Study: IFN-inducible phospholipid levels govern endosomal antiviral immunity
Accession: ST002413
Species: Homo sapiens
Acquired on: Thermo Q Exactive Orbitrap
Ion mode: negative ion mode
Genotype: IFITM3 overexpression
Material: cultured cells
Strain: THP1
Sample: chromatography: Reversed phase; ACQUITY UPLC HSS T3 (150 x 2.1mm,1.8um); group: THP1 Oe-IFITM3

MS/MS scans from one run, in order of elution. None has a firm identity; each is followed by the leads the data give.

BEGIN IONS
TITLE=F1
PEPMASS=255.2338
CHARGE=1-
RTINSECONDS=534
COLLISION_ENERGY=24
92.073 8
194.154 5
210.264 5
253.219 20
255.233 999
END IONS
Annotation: Ion formula probably C16H31O2-.

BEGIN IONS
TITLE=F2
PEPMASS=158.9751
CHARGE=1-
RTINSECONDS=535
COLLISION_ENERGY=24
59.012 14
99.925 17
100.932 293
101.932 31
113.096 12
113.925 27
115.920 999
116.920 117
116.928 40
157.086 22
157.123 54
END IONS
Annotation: Likely inorganic or metal-containing ion.

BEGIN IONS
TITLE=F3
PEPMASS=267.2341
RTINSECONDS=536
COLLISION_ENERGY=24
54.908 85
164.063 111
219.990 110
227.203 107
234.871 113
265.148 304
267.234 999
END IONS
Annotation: Ion formula probably C17H31O2-.

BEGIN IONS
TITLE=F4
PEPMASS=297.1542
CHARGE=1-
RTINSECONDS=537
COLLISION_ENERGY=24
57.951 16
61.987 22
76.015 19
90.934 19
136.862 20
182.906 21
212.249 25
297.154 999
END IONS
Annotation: The ion is C16H25O3S-. This scan alone may not settle the call.

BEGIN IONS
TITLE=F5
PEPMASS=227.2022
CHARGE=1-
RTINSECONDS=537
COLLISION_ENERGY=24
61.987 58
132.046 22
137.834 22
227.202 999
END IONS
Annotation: The ion is C14H27O2-. This scan alone may not settle the call.

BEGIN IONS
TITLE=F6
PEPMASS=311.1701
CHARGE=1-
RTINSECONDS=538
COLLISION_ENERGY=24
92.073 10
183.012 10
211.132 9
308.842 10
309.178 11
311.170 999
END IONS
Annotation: Ion formula probably C17H27O3S-. This scan alone may not settle the call.

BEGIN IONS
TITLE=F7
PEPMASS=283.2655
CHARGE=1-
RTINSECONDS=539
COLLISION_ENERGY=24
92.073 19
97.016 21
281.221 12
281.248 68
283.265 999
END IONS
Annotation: Likely formula C18H36O2 ([M-H]-, ion C18H35O2-).

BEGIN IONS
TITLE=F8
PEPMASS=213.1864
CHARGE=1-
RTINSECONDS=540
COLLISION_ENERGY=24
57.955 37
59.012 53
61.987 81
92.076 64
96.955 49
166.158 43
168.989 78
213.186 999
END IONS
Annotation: Ion formula probably C13H25O2-. This scan alone may not settle the call.

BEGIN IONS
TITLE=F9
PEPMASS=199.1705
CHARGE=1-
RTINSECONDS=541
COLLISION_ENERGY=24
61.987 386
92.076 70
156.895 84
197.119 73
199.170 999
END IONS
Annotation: Ion formula probably C12H23O2-. This scan alone may not settle the call.

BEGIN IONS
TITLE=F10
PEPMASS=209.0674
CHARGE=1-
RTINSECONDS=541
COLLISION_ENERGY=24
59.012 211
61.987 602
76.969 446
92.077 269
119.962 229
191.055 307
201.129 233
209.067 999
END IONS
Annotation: Likely inorganic or metal-containing ion. This scan alone may not settle the call.

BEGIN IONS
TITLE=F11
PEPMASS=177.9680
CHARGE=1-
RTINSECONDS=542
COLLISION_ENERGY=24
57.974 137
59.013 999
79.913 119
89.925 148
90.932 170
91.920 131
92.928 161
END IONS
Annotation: Likely inorganic or metal-containing ion.

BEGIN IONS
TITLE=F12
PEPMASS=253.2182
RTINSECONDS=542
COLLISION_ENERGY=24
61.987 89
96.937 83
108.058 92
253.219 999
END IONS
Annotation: Ion formula probably C16H29O2-.

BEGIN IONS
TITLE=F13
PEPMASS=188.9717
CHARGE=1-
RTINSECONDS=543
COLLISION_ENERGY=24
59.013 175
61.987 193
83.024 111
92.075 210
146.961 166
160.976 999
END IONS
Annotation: Likely inorganic or metal-containing ion. This scan alone may not settle the call.

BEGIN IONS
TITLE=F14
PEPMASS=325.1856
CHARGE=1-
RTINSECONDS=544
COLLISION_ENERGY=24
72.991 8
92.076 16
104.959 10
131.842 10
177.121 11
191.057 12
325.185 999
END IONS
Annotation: The ion is C18H29O3S-. This scan alone may not settle the call.

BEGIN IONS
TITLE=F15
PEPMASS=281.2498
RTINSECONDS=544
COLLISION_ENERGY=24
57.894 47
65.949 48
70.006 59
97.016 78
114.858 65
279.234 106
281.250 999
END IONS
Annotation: Ion formula probably C18H33O2-.

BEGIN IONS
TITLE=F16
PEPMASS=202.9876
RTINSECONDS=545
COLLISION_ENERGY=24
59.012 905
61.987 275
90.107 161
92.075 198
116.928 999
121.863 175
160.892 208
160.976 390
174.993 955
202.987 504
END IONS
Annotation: Losses from the precursor: CO to 174.993, C2H2O to 160.976.

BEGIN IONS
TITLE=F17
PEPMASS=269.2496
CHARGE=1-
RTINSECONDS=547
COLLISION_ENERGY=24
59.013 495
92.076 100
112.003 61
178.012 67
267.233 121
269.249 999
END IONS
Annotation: The ion is C17H33O2-. The spectrum may be mixed.

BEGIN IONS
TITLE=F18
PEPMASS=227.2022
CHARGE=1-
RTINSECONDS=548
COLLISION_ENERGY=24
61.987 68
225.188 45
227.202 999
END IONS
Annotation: The ion is C14H27O2-. This scan alone may not settle the call.

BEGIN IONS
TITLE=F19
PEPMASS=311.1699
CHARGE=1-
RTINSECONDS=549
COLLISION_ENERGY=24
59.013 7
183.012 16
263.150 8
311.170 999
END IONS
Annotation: Likely formula C17H28O3S ([M-H]-, ion C17H27O3S-).
Peaks: 311.170 C17H27O3S- precursor | 183.012 C8H7O3S-
Possible structures for C17H28O3S [M-H]- (probability): 4-undecan-3-ylbenzenesulfonic acid, CCCCCCCCC(CC)c1ccc(S(=O)(=O)O)cc1 0.06 | 4-undecylbenzenesulfonic acid, CCCCCCCCCCCc1ccc(S(=O)(=O)O)cc1 0.04 | something else 0.90

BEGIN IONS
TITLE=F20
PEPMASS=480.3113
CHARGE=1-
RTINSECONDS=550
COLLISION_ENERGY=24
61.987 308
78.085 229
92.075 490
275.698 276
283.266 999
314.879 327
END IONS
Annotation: Ion formula probably C23H47NO7P-.
Peaks: 283.266 C18H35O2-

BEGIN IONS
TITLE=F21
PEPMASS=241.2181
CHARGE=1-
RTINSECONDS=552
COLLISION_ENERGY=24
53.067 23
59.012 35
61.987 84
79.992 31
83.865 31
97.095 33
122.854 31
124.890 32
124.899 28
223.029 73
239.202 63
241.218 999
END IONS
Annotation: Ion formula probably C15H29O2-. This scan alone may not settle the call.

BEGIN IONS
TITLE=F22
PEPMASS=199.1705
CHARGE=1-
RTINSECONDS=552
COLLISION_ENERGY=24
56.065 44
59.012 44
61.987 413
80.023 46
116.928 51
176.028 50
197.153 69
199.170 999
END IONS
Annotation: The ion is C12H23O2-. This scan alone may not settle the call.

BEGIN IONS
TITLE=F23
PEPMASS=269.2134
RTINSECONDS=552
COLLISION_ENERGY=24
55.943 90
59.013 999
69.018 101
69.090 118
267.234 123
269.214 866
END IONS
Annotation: Ion formula probably C16H29O3-. The spectrum may be mixed.

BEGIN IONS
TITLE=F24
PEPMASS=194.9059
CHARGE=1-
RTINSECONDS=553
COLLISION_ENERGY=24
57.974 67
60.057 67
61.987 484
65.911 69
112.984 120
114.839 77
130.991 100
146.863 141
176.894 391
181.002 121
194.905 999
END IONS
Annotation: Likely inorganic or metal-containing ion.

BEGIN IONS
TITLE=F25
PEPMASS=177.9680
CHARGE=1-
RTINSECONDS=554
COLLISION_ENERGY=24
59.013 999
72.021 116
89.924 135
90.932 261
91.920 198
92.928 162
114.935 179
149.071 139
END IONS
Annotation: Likely inorganic or metal-containing ion.
